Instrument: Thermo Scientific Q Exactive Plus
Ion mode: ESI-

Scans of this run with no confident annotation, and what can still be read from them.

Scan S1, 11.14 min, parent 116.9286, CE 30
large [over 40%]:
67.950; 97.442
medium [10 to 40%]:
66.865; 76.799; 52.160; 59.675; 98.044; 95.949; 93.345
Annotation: Likely inorganic or metal-containing ion. This scan alone may not settle the call.

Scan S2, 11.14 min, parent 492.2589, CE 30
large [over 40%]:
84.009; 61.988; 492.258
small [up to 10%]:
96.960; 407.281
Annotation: Ion formula probably C24H39NNaO8-. Another ion of the same compound would help confirm this. The spectrum may be mixed.
Fragment ions: 84.009 = C3H2NO2- | 492.258 = C24H39NNaO8- (precursor)

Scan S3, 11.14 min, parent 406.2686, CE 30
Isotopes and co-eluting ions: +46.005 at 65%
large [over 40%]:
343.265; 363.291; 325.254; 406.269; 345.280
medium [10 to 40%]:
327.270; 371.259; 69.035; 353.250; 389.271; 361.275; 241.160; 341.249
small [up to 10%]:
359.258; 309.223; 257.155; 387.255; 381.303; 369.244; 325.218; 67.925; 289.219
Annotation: C24H37O5-; most likely C24H38O5 as [M-H]-. No structure assigned. The selected precursor is its M+1 isotope peak.

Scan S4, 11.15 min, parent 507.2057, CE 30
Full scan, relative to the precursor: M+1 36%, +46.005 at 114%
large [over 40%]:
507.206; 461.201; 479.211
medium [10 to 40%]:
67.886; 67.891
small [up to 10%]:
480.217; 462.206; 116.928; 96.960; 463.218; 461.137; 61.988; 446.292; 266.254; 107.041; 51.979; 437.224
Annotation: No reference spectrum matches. Formula: undetermined. Losses from the precursor: CO to 479.211, CH2O2 to 461.201.

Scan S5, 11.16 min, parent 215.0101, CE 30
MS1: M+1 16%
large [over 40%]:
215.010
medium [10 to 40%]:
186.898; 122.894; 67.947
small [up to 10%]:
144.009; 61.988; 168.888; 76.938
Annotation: Likely inorganic or metal-containing ion.

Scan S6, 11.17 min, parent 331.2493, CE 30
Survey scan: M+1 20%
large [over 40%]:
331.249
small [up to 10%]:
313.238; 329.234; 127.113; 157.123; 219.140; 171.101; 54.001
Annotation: C18H35O5-; most likely C18H36O5 as [M-H]-. No structure assigned. Likely class: Fatty Acyls.
Fragment ions: 127.113 = C8H15O- | 157.123 = C9H17O2- | 313.238 = C18H33O4- | 331.249 = C18H35O5- (precursor)
Possible structures for C18H36O5 [M-H]- (probability): Isophloionolic acid, O=C(O)CCCCCCCC(O)C(O)CCCCCCCCO: 0.21 | 9,10,11-trihydroxyoctadecanoic acid, CCCCCCCC(O)C(O)C(O)CCCCCCCC(=O)O: 0.10 | not listed: 0.69

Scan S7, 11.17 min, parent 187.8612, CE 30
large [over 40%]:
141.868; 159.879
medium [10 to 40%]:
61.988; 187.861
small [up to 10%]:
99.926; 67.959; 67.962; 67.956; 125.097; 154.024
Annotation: Likely inorganic or metal-containing ion.

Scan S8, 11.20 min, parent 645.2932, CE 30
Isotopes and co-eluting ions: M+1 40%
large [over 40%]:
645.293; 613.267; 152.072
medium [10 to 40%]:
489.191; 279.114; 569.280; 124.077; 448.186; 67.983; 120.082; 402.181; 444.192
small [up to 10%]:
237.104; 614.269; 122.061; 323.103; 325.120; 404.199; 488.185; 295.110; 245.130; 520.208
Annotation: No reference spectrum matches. Tentative formulas, best first: C35H41N4O8- (86% of fragment height). Losses from the precursor: CH4O to 613.267.

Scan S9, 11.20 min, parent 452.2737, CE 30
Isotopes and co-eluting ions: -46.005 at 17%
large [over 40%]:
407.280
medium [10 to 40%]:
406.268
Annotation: Composition C25H39O7-; not identified further. The selected precursor is its M+1 isotope peak.

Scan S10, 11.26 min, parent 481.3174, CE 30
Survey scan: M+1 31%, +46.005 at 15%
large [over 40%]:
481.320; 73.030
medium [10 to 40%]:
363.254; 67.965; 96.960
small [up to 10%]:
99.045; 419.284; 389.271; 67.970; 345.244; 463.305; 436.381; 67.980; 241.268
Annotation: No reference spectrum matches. Tentative formulas, best first: C27H45O7- (57% of fragment height). Assuming C27H45O7-: main product ions: 463.305 C27H43O6-, 389.271 C24H37O4-, 363.254 C22H35O4-, 345.244 C22H33O3-, 99.045 C5H7O2-, 73.030 C3H5O2-.

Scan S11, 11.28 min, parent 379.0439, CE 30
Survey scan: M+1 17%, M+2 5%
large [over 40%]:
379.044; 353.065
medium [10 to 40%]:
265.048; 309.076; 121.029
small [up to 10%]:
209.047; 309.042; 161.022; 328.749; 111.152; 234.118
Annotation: Composition C18H12NaO8-; not identified further. Another ion of the same compound would help confirm this.

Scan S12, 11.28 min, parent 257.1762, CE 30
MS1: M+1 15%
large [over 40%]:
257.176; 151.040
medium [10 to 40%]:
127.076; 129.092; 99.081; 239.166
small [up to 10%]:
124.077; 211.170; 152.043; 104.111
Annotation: Ion formula probably C14H25O4-.

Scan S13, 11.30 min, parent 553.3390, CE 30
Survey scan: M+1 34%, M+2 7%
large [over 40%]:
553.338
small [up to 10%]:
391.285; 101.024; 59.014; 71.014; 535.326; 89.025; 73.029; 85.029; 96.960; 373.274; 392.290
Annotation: [M-H]- of C30H50O9; a weak lead is CC(CCC(=O)O)C1CCC2C3CCC4CC(OC5OC(CO)C(O)C(O)C5O)CCC4(C)C3CC(O)C12C or something close to it. Likely class: Steroids and steroid derivatives.
Fragment ions: 59.014 = C2H3O2- | 71.014 = C3H3O2- | 73.029 = C3H5O2- | 85.029 = C4H5O2- | 89.025 = C3H5O3- | 101.024 = C4H5O3- | 373.274 = C24H37O3- | 391.285 = C24H39O4- | 535.326 = C30H47O8- | 553.338 = C30H49O9- (precursor)
Possible structures for C30H50O9 [M-H]- (probability): CC(CCC(=O)O)C1CCC2C3CCC4CC(OC5OC(CO)C(O)C(O)C5O)CCC4(C)C3CC(O)C12C: 0.13 | CC(CCC(=O)O)C1CCC2C3CC(OC4OC(CO)C(O)C(O)C4O)C4CC(O)CCC4(C)C3CCC12C: 0.13 | chenodeoxycholic acid-3-O-glucoside, CC(CCC(=O)O)C1CCC2C3C(O)CC4CC(OC5OC(CO)C(O)C(O)C5O)CCC4(C)C3CCC12C: 0.09 | not listed: 0.65

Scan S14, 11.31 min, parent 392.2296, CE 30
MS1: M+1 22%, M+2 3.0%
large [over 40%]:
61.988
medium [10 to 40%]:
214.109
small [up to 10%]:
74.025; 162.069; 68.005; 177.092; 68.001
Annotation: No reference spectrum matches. Tentative formulas, best first: C18H34NO8- (58% of fragment height). Assuming C18H34NO8-: fragment formulas: 214.109 C10H16NO4-, 177.092 C11H13O2-, 74.025 C2H4NO2-.

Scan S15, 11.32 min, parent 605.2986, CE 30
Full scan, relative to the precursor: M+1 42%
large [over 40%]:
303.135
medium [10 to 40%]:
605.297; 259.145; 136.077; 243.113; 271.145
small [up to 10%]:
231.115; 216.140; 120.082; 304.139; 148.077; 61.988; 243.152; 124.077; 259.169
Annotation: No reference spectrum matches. Formula: undetermined.

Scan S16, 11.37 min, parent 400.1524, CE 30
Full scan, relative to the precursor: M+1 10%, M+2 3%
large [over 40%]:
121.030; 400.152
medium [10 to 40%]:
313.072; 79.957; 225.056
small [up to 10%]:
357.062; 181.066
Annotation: C19H27O7S-; most likely C19H28O7S as [M-H]-. No structure assigned. Likely class: Benzopyrans. The selected precursor is its M+1 isotope peak.

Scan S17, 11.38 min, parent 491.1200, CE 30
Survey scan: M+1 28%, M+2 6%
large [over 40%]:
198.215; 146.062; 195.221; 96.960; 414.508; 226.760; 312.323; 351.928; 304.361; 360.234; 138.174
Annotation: Ion formula probably C23H23O12-. This scan alone may not settle the call. Some main peaks are unassigned, so the spectrum may be mixed.

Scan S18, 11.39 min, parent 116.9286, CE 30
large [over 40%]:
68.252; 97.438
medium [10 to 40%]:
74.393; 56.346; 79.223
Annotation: Likely inorganic or metal-containing ion. This scan alone may not settle the call.

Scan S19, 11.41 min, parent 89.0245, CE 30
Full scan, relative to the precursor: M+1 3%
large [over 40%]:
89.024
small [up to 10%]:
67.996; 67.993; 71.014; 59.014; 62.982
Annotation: Composition C3H5O3-; not identified further.

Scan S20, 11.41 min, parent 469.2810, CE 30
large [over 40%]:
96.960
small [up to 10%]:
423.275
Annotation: Ion formula probably C25H41O8-. The spectrum may be mixed.

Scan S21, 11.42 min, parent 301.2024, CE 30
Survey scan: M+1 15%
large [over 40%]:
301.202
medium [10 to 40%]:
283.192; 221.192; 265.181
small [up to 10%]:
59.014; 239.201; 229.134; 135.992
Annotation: Composition C16H29O5-; not identified further. Likely class: Fatty Acyls.
Fragment ions: 59.014 = C2H3O2- | 221.192 = C15H25O- | 239.201 = C15H27O2- | 265.181 = C16H25O3- | 301.202 = C16H29O5- (precursor)

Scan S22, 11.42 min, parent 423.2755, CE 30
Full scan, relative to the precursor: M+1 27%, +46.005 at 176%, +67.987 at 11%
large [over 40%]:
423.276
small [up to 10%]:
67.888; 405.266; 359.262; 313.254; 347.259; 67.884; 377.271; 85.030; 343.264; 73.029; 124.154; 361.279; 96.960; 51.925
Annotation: Composition C24H39O6-; not identified further. This scan alone may not settle the call.
